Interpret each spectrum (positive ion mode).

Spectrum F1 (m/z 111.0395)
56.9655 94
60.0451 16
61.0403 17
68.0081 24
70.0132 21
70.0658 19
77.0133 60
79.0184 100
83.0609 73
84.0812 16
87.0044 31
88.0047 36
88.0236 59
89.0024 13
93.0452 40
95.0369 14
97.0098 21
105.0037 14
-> Unknown. Observed at 0.3 min.

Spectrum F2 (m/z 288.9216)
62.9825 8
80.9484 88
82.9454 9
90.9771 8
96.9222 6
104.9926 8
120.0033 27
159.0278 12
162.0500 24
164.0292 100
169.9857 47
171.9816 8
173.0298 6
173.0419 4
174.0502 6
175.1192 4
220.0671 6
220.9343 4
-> Reads as inorganic or metal-containing ion. A better scan would help confirm this. Estimated probability 0.78. Observed at 0.2 min.

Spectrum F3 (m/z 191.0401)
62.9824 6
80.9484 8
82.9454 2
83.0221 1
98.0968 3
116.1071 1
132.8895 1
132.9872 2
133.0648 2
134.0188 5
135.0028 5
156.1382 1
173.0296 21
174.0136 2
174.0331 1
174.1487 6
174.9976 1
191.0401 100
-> Precursor loses NH3 to 174.0136, H2O to 173.0296. Observed at 0.2 min.

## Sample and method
Organism or sample type: Homo sapiens
Instrument: Q Exactive
Material: blood plasma
Project: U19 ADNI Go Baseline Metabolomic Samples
